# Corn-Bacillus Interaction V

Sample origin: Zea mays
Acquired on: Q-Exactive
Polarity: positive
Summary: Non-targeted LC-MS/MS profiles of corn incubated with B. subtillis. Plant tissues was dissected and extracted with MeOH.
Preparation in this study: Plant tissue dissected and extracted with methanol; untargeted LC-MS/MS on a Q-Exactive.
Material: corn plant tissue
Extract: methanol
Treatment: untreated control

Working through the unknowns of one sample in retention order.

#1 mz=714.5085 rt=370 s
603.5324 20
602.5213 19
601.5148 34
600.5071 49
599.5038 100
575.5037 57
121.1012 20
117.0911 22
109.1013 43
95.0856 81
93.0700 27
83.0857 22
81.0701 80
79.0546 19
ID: Tentative composition C39H73NO8P+.

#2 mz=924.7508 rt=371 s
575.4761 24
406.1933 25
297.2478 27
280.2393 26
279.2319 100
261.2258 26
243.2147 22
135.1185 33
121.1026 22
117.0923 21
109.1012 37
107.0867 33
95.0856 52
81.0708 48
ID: By mass alone: 109.1012 C8H13+, 95.0856 C7H11+.

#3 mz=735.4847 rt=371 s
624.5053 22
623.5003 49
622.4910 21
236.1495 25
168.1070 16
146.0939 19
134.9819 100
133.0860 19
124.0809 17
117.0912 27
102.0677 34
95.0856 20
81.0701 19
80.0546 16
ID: Tentative composition C40H71NaO8P+. What was isolated is the M+2 isotope of that ion.

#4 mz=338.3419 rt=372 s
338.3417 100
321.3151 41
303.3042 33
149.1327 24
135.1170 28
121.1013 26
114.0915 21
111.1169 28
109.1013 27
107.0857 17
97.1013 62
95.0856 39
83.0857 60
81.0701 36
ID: Precursor loses NH3 to 321.3151, H2O + NH3 to 303.3042. Fragment formulas: 97.1013 C7H13+, 83.0857 C6H11+. Likely formula C22H43NO ([M+H]+, ion C22H44NO+).

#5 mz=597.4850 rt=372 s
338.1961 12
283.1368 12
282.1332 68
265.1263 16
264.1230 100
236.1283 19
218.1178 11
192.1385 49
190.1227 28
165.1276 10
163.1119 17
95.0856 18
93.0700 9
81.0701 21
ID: By mass alone: 163.1119 C11H15O+, 95.0856 C7H11+, 81.0701 C6H9+.

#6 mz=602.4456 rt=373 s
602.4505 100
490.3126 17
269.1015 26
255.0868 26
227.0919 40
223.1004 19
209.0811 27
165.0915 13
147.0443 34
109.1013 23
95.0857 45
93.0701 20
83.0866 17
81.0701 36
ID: By mass alone: 109.1013 C8H13+, 95.0857 C7H11+, 81.0701 C6H9+.

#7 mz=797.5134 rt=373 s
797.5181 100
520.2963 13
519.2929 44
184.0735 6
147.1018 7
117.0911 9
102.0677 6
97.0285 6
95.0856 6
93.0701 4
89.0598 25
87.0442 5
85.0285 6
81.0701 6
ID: Tentative composition C45H74NaO10+.

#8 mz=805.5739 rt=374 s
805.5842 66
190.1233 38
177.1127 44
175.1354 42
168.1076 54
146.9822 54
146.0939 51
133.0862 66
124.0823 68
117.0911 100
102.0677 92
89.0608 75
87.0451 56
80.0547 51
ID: By mass alone: 133.0862 C6H13O3+, 117.0911 C6H13O2+. Commonly read as 133.0862 (polyethylene glycol unit), though other structures fit.

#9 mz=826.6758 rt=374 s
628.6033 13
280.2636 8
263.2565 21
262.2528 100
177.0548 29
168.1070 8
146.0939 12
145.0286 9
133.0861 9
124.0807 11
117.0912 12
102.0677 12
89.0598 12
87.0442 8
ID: Likely formula C48H91NO9 ([M+H]+, ion C48H92NO9+).

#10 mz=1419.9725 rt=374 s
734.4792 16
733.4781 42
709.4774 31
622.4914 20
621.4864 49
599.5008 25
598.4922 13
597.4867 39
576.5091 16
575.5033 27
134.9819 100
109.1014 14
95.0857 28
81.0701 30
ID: By mass alone: 109.1014 C8H13+, 95.0857 C7H11+, 81.0701 C6H9+.

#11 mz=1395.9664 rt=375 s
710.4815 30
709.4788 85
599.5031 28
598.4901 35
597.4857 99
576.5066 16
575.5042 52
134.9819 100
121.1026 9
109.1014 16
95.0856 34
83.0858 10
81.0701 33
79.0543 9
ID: The ion is C76H142NaO16P2+. This ion alone may not settle the call. Some main peaks are unassigned, so the spectrum may be mixed.

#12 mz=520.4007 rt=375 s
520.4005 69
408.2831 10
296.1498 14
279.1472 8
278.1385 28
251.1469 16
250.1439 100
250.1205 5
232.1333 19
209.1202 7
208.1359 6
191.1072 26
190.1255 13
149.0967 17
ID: Ranked ion formulas (unconfirmed): C31H54NO5+ (67% of fragment height). If C31H54NO5+: peaks explained: 278.1385 C15H20NO4+, 250.1439 C14H20NO3+.

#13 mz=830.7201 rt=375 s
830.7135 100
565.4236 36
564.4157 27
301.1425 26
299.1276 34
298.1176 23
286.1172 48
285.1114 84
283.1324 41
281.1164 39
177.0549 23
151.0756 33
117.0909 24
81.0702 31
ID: By mass alone: 117.0909 C6H13O2+, 81.0702 C6H9+.

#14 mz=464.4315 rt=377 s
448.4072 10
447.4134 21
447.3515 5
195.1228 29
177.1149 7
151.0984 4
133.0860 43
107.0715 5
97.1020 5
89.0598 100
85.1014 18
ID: [M+NH4]+ of C26H54O5; a weak lead is 2-[2-[2-(2-octadecoxyethoxy)ethoxy]ethoxy]ethanol, CCCCCCCCCCCCCCCCCCOCCOCCOCCOCCO or something close to it. Likely class: Organooxygen compounds.
Chance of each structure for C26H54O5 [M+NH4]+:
2-[2-[2-(2-octadecoxyethoxy)ethoxy]ethoxy]ethanol, CCCCCCCCCCCCCCCCCCOCCOCCOCCOCCO: 67%
not listed: 33%

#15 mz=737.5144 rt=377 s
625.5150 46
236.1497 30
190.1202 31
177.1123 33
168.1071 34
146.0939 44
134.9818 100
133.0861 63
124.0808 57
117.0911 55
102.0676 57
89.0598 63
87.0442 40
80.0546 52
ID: By mass alone: 133.0861 C6H13O3+, 117.0911 C6H13O2+, 89.0598 C4H9O2+. Commonly read as 133.0861 (polyethylene glycol unit), 89.0598 (polyethylene glycol unit), though other structures fit.

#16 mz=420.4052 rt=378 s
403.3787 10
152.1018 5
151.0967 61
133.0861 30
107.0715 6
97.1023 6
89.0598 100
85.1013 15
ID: Precursor loses NH3 to 403.3787. [M+NH4]+ of C24H50O4; a weak lead is 2-[2-(2-octadecoxyethoxy)ethoxy]ethanol, CCCCCCCCCCCCCCCCCCOCCOCCOCCO or something close to it. Likely class: Organooxygen compounds.
Chance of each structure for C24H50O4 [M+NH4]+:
2-[2-(2-octadecoxyethoxy)ethoxy]ethanol, CCCCCCCCCCCCCCCCCCOCCOCCOCCO: 66%
CC(C)CCCCCCCCCCCCCCCOCCOCCOCCO (in silico): 3%
not listed: 31%

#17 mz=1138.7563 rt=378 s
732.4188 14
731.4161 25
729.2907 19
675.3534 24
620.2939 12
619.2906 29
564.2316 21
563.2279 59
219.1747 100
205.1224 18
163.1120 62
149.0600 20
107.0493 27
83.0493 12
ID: Peaks explained: 731.4161 C44H59O9+, 219.1747 C15H23O+, 163.1120 C11H15O+, 107.0493 C7H7O+. Tentative composition C69H104NO12+.
Chance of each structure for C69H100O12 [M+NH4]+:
CC(C)(C)c1cc(CCC(=O)OC(OC(=O)CCc2cc(C(C)(C)C)c(O)c(C(C)(C)C)c2)(OC(=O)CCc2cc(C(C)(C)C)c(O)c(C(C)(C)C)c2)OC(=O)CCc2cc(C(C)(C)C)c(O)c(C(C)(C)C)c2)cc(C(C)(C)C)c1O: 11%
CC(C)(C)c1cc(CCC(=O)OCC(COC(=O)CCc2cc(C(C)(C)C)c(O)c(C(C)(C)C)c2)(COC(=O)CCc2cc(C(C)(C)C)c(O)c(C(C)(C)C)c2)COC(=O)CCc2cc(C(C)(C)C)c(O)c(C(C)(C)C)c2)ccc1O: 9%
not listed: 80%

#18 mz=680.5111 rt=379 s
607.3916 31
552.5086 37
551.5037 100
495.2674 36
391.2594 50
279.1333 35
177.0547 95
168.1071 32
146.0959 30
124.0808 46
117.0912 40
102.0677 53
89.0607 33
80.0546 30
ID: Tentative composition C39H70NO8+.

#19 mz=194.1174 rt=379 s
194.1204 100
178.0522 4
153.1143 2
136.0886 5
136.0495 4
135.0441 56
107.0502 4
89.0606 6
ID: Precursor loses C3H9N to 135.0441. Ranked ion formulas (unconfirmed): C11H16NO2+ (42% of fragment height). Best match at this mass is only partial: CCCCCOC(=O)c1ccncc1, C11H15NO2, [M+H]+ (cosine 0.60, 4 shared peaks).

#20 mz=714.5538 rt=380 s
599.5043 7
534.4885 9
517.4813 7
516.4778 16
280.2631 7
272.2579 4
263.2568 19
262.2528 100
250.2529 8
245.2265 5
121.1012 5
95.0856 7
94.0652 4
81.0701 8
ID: A weak lead: HexCer 34:2;O3, C40H75NO9, [M+H]+.

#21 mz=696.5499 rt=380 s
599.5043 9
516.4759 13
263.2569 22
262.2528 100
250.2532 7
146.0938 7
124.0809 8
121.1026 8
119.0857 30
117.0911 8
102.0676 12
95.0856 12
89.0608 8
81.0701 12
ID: By mass alone: 119.0857 C9H11+, 95.0856 C7H11+, 81.0701 C6H9+.

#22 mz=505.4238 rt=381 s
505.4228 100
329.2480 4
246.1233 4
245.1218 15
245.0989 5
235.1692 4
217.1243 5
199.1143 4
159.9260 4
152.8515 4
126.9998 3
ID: The ion is C30H58NaO4+. This ion alone may not settle the call.

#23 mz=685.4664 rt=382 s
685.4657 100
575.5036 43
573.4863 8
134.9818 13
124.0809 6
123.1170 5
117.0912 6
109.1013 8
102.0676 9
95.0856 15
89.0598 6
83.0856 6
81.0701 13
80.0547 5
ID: By mass alone: 109.1013 C8H13+, 95.0856 C7H11+, 81.0701 C6H9+.

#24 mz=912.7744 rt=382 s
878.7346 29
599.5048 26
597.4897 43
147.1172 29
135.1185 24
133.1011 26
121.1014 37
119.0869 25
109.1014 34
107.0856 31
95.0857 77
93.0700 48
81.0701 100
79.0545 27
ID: By mass alone: 95.0857 C7H11+, 93.0700 C7H9+, 81.0701 C6H9+.

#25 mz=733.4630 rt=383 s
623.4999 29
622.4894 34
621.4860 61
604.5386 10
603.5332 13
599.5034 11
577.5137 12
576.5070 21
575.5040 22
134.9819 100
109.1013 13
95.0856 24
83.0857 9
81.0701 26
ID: By mass alone: 109.1013 C8H13+, 95.0856 C7H11+, 81.0701 C6H9+.

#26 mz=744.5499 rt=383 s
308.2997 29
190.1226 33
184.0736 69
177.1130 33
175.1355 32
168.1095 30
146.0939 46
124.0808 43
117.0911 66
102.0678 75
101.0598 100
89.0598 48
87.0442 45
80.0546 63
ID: By mass alone: 117.0911 C6H13O2+, 101.0598 C5H9O2+, 89.0598 C4H9O2+. Commonly read as 89.0598 (polyethylene glycol unit), though other structures fit.

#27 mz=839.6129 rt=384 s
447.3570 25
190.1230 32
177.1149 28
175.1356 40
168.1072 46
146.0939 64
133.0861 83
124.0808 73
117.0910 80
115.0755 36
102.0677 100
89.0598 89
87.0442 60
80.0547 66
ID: By mass alone: 133.0861 C6H13O3+, 117.0910 C6H13O2+, 89.0598 C4H9O2+. Commonly read as 133.0861 (polyethylene glycol unit), 89.0598 (polyethylene glycol unit), though other structures fit.

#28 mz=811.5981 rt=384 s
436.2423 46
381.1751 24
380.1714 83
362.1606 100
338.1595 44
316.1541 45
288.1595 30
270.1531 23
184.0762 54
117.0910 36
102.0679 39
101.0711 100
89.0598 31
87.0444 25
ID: By mass alone: 117.0910 C6H13O2+, 101.0711 C4H9N2O+, 89.0598 C4H9O2+. Commonly read as 89.0598 (polyethylene glycol unit), though other structures fit.

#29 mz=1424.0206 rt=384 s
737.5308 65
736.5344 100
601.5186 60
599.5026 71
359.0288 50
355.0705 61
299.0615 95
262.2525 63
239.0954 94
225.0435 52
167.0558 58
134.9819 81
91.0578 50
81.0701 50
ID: By mass alone: 81.0701 C6H9+.
